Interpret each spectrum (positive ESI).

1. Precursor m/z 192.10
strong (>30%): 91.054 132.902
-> Likely inorganic or metal-containing ion. This scan alone may not settle the call. RT = 18.4 min

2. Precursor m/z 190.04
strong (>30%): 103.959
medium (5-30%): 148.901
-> Likely inorganic or metal-containing ion. This scan alone may not settle the call. RT = 18.5 min

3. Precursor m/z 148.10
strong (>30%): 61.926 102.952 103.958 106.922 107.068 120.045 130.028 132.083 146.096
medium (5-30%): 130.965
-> Likely inorganic or metal-containing ion. This scan alone may not settle the call. RT = 18.6 min

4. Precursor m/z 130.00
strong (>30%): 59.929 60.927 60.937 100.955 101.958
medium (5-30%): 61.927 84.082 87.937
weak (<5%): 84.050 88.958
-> Likely inorganic or metal-containing ion. RT = 18.6 min

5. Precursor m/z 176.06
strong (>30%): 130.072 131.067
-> Likely inorganic or metal-containing ion. This scan alone may not settle the call. RT = 18.7 min

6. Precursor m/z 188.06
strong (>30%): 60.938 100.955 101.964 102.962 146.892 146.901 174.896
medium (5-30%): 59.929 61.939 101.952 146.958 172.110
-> Likely inorganic or metal-containing ion. This scan alone may not settle the call. RT = 18.7 min

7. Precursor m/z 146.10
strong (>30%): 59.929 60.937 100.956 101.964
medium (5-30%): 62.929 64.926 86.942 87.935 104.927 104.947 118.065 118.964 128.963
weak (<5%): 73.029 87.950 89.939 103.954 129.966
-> Likely inorganic or metal-containing ion. RT = 18.7 min

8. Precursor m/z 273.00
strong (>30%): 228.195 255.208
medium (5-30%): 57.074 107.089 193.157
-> Likely inorganic or metal-containing ion. This scan alone may not settle the call. RT = 18.7 min

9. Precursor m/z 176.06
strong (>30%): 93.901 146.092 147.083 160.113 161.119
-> Likely inorganic or metal-containing ion. This scan alone may not settle the call. RT = 18.7 min

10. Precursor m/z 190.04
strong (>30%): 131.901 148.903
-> Likely inorganic or metal-containing ion. This scan alone may not settle the call. RT = 18.7 min

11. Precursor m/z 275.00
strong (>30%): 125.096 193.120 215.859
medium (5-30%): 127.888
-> Likely inorganic or metal-containing ion. This scan alone may not settle the call. RT = 18.8 min

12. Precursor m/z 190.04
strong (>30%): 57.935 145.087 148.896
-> Likely inorganic or metal-containing ion. This scan alone may not settle the call. RT = 18.8 min

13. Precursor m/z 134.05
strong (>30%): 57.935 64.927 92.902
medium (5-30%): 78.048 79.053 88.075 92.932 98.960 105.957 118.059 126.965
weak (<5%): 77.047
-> Likely inorganic or metal-containing ion. RT = 18.8 min

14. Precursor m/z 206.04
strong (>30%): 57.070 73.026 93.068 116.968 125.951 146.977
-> Likely inorganic or metal-containing ion. This scan alone may not settle the call. RT = 18.9 min

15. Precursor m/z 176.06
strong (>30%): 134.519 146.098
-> Likely inorganic or metal-containing ion. This scan alone may not settle the call. RT = 18.9 min

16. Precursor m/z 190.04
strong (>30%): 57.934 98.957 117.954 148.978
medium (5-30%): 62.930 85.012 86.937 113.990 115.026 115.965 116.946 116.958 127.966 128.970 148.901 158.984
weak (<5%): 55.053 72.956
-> Likely inorganic or metal-containing ion. RT = 18.9 min

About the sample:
Source: Mus musculus
Instrument: ABI Sciex 5600 TripleTOF
Preparation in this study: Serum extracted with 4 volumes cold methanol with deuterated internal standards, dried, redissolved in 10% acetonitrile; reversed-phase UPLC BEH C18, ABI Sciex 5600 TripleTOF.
Genotype: Ahr heterozygous (Ahr+/-)
Treatment: none (chow diet)
Material: serum
Sample: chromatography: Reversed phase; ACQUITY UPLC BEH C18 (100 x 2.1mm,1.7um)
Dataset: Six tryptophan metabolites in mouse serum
